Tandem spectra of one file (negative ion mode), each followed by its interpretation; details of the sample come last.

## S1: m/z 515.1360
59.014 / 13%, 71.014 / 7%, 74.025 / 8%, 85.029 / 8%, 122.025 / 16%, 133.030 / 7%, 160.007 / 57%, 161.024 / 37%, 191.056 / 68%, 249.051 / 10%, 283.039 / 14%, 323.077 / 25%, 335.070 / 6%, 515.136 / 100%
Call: By mass alone: 85.029 C4H5O2-, 74.025 C2H4NO2-, 71.014 C3H3O2-, 59.014 C2H3O2-. Collision energy 27.5.

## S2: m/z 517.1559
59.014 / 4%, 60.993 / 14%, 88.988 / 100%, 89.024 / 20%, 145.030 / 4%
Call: Ion C22H29O14-, likely [M-H]- of C22H30O14; structure open. Collision energy 27.5.
Peaks: 59.014: C2H3O2-; 60.993: CHO3-; 88.988: C2HO4-; 89.024: C3H5O3-; 145.030: C9H5O2-

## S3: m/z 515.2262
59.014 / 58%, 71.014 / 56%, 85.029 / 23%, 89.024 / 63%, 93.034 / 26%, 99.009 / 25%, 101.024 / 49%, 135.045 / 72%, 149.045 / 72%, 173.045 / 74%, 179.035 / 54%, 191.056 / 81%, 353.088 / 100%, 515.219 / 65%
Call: By mass alone: 101.024 C4H5O3-, 99.009 C4H3O3-, 93.034 C6H5O-, 89.024 C3H5O3-, 85.029 C4H5O2-, 71.014 C3H3O2-, 59.014 C2H3O2-. Collision energy 27.5.

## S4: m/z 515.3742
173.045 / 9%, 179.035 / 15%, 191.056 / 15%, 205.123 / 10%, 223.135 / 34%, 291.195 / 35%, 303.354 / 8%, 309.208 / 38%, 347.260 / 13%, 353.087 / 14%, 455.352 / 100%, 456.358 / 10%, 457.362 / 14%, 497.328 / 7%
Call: Composition C32H51O5-; not identified further. Collision energy 27.5.

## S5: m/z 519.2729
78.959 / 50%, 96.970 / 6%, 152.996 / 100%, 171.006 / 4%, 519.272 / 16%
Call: Ion C25H44O9P-, likely [M-H]- of C25H45O9P; structure open. Likely class: Glycerophospholipids. Collision energy 27.5.
Peaks: 78.959: O3P-; 96.970: H2O4P-; 152.996: C3H6O5P-; 171.006: C3H8O6P-; 519.272: precursor

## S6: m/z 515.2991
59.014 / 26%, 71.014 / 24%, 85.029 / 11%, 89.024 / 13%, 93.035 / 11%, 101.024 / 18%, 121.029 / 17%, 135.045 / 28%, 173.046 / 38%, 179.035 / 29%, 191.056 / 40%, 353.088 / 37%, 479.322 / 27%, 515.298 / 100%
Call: Losses from the precursor: HCl to 479.322. By mass alone: 121.029 C7H5O2-, 101.024 C4H5O3-, 93.035 C6H5O-, 89.024 C3H5O3-, 85.029 C4H5O2-, 71.014 C3H3O2-, 59.014 C2H3O2-. Collision energy 27.5.

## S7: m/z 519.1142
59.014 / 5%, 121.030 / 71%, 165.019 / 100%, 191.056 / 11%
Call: Ion C24H23O13-, likely [M-H]- of C24H24O13; structure open. Collision energy 27.5.
Peaks: 59.014: C2H3O2-; 121.030: C7H5O2-; 165.019: C8H5O4-; 191.056: C7H11O6-

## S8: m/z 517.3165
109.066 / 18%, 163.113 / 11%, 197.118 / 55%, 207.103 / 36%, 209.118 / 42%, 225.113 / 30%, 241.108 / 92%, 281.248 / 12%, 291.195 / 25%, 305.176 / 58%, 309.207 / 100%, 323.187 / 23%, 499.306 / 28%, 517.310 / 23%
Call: Ion C30H45O7-, likely [M-H]- of C30H46O7; structure open. Collision energy 27.5.
Peaks: 109.066: C7H9O-; 163.113: C11H15O-; 197.118: C11H17O3-; 207.103: C12H15O3-; 209.118: C12H17O3-; 225.113: C12H17O4-; 241.108: C12H17O5-; 305.176: C18H25O4-; 309.207: C18H29O4-; 323.187: C18H27O5-
